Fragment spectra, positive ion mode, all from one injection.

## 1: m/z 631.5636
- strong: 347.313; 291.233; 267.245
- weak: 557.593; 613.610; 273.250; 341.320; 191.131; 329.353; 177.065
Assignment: Best ion formula, uncertain: C41H75O4+. A better scan would help confirm this. Observed at 3202 s.

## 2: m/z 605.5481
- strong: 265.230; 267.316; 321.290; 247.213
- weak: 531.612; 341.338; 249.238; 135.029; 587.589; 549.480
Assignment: Best ion formula, uncertain: C39H73O4+. A better scan would help confirm this. Some main peaks are unassigned, so the spectrum may be mixed. Observed at 3212 s.

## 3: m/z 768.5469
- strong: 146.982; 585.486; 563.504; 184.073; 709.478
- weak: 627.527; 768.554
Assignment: Best ion formula, uncertain: C41H80NNaO8P+. Class: Glycerophospholipids. Observed at 3221 s.
Annotated peaks: 146.982 C2H5NaO4P+; 709.478 C38H71NaO8P+ loss of C3H9N; 768.554 C41H80NNaO8P+ (precursor)

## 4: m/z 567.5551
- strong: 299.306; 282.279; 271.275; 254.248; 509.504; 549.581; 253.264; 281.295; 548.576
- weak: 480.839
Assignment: Reads as inorganic or metal-containing ion. A better scan would help confirm this. Observed at 3244 s.

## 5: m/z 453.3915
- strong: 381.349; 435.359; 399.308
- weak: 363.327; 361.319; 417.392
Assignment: Best ion formula, uncertain: C28H53O4+. A better scan would help confirm this. Some main peaks are unassigned, so the spectrum may be mixed. Observed at 3248 s.

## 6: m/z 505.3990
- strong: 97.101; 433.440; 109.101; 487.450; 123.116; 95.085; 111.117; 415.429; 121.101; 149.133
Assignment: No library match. Formula: undetermined. Low-mass fragments fit 149.133 C11H17+, 123.116 C9H15+, 121.101 C9H13+, 111.117 C8H15+, 109.101 C8H13+, 97.101 C7H13+, 95.085 C7H11+. Observed at 3253 s.

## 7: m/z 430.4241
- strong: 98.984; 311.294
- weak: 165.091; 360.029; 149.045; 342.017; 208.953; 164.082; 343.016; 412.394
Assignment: Best ion formula, uncertain: C26H56NO3+. This ion alone may not settle the call. Some main peaks are unassigned, so the spectrum may be mixed. Observed at 3258 s.

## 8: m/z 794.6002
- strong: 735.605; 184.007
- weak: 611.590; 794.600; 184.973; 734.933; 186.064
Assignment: Ion C46H85NO7P+, likely [M+H]+ of C46H84NO7P; structure open. A better scan would help confirm this. Observed at 3275 s.
Annotated peaks: 735.605 C45H84O5P+ loss of CHNO2; 794.600 C46H85NO7P+ (precursor)

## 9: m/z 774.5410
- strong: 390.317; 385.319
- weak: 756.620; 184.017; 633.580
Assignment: Composition C45H77NO7P+; not identified further. Class: Glycerophospholipids. A better scan would help confirm this. Observed at 3287 s.
Annotated peaks: 390.317 C28H40N+

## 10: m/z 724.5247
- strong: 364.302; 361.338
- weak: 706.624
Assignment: Probably PE 36:3, C41H76NO8P, as [M+H-H2O]+. A better scan would help confirm this. Observed at 3290 s.
Annotated peaks: 364.302 C26H38N+

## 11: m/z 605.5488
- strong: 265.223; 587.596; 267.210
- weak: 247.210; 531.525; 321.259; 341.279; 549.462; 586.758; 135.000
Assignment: Best ion formula, uncertain: C39H73O4+. Some main peaks are unassigned, so the spectrum may be mixed. Observed at 3291 s.

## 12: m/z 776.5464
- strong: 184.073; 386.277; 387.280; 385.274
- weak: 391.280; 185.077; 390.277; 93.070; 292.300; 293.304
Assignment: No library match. Formula: undetermined. Low-mass fragments fit 93.070 C7H9+. Observed at 3293 s.

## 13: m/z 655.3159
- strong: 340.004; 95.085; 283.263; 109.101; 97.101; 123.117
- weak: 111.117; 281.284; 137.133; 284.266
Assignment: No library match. Formula: undetermined. Low-mass fragments fit 137.133 C10H17+, 123.117 C9H15+, 111.117 C8H15+, 109.101 C8H13+, 97.101 C7H13+, 95.085 C7H11+. Observed at 3294 s.

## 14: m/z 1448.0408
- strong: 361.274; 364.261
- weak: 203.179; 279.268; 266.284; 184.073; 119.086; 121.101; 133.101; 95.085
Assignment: Tentatively the lipid PE O-36:5 (C41H74NO7P, [2M+H]+). This ion alone may not settle the call. Observed at 3311 s.
Annotated peaks: 95.085 C7H11+; 119.086 C9H11+; 121.101 C9H13+; 133.101 C10H13+; 184.073 C5H15NO4P+; 203.179 C15H23+; 266.284 C18H36N+; 279.268 C19H35O+; 361.274 C23H37O3+; 364.261 C18H39NO4P+

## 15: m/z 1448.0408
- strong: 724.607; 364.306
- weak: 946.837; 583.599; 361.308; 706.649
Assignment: Best ion formula, uncertain: C82H149N2O14P2+. This ion alone may not settle the call. Some main peaks are unassigned, so the spectrum may be mixed. Observed at 3312 s.

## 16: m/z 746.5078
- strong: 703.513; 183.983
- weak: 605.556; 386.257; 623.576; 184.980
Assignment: Best ion formula, uncertain: C41H74NNaO7P+. A better scan would help confirm this. Some main peaks are unassigned, so the spectrum may be mixed. Observed at 3320 s.

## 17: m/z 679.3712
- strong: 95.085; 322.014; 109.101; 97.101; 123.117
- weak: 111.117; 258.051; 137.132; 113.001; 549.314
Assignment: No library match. Formula: undetermined. Low-mass fragments fit 137.132 C10H17+, 123.117 C9H15+, 111.117 C8H15+, 109.101 C8H13+, 97.101 C7H13+, 95.085 C7H11+. Observed at 3327 s.

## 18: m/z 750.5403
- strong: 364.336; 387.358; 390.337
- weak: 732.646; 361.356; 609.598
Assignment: Composition C43H77NO7P+; not identified further. A better scan would help confirm this. Observed at 3330 s.

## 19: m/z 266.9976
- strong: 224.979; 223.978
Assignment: Reads as inorganic or metal-containing ion. A better scan would help confirm this. Observed at 3334 s.

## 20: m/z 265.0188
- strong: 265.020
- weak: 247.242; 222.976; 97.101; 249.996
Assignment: Reads as inorganic or metal-containing ion. A better scan would help confirm this. Observed at 3334 s.

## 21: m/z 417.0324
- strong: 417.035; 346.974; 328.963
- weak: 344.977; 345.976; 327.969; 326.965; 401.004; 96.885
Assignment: Reads as inorganic or metal-containing ion. Observed at 3338 s.

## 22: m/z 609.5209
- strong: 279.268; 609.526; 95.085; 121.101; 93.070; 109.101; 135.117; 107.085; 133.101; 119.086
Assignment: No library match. Formula candidates: C41H69O3+, score 0.78. The first would be C41H68O3 as [M+H]+. If C41H69O3+: fragments: 279.268 C19H35O+, 135.117 C10H15+, 133.101 C10H13+, 121.101 C9H13+, 119.086 C9H11+, 109.101 C8H13+, 107.085 C8H11+, 95.085 C7H11+, 93.070 C7H9+. Observed at 3342 s.

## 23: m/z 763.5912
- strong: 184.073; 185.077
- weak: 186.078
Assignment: Best ion formula, uncertain: C41H84N2O8P+. Observed at 3345 s.
Annotated peaks: 184.073 C5H15NO4P+

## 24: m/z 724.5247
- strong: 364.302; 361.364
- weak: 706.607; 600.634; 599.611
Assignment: Best ion formula, uncertain: C41H75NO7P+. Class: Glycerophospholipids. A better scan would help confirm this. Observed at 3348 s.
Annotated peaks: 364.302 C26H38N+

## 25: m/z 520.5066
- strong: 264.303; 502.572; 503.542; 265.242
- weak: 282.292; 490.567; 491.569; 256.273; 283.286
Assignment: Composition C34H66NO2+; not identified further. A better scan would help confirm this. Some main peaks are unassigned, so the spectrum may be mixed. Observed at 3348 s.

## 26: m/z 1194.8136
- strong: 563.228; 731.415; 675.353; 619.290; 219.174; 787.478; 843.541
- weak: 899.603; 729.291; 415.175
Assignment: Best ion formula, uncertain: C73H112NO12+. Observed at 3352 s.
Annotated peaks: 219.174 C15H23O+; 415.175 C23H27O7+; 675.353 C40H51O9+; 729.291 C41H45O12+; 731.415 C44H59O9+; 787.478 C48H67O9+; 843.541 C52H75O9+; 899.603 C56H83O9+

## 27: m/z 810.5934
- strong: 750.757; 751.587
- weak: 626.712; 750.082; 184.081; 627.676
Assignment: Composition C46H85NO8P+; not identified further. A better scan would help confirm this. Some main peaks are unassigned, so the spectrum may be mixed. Observed at 3358 s.

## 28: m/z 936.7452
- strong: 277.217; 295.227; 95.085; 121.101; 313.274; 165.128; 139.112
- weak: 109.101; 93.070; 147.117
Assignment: Best ion formula, uncertain: C55H102NO10+. Observed at 3358 s.
Annotated peaks: 93.070 C7H9+; 95.085 C7H11+; 109.101 C8H13+; 121.101 C9H13+; 139.112 C9H15O+; 147.117 C11H15+; 165.128 C11H17O+; 277.217 C18H29O2+; 295.227 C18H31O3+; 313.274 C19H37O3+

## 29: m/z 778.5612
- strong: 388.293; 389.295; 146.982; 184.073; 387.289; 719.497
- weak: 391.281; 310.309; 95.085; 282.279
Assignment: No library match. Formula: undetermined. Low-mass fragments fit 95.085 C7H11+. Observed at 3360 s.

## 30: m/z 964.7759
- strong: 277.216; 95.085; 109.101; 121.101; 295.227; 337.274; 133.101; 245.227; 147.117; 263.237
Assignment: Best ion formula, uncertain: C57H106NO10+. Observed at 3363 s.
Annotated peaks: 95.085 C7H11+; 109.101 C8H13+; 121.101 C9H13+; 133.101 C10H13+; 147.117 C11H15+; 245.227 C18H29+; 263.237 C18H31O+; 277.216 C18H29O2+; 295.227 C18H31O3+; 337.274 C21H37O3+

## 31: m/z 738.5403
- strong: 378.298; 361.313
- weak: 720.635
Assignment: Composition C42H77NO7P+; not identified further. A better scan would help confirm this. Observed at 3376 s.

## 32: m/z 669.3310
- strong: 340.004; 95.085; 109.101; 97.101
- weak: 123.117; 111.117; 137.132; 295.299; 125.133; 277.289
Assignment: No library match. Formula: undetermined. Low-mass fragments fit 137.132 C10H17+, 125.133 C9H17+, 123.117 C9H15+, 111.117 C8H15+, 109.101 C8H13+, 97.101 C7H13+, 95.085 C7H11+. Observed at 3382 s.

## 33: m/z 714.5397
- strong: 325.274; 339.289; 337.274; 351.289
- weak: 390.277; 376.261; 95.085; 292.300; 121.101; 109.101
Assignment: Ion C40H77NO7P+, likely [M+H]+ of C40H76NO7P; structure open. Observed at 3408 s.
Annotated peaks: 95.085 C7H11+; 109.101 C8H13+; 121.101 C9H13+; 292.300 C20H38N+; 325.274 C20H37O3+; 337.274 C21H37O3+; 339.289 C21H39O3+; 351.289 C22H39O3+; 376.261 C19H39NO4P+; 390.277 C20H41NO4P+

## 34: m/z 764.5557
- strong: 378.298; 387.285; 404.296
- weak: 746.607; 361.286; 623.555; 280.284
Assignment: Composition C44H79NO7P+; not identified further. A better scan would help confirm this. Observed at 3420 s.

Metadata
Organism: Homo sapiens
Mass spectrometer: LTQ Orbitrap Velos
Material: Calu-3 2B4 cells
Method: lipidomics, positive mode
Time: 18 hours
Treatment: MERS-CoV expressing RFP infection
Data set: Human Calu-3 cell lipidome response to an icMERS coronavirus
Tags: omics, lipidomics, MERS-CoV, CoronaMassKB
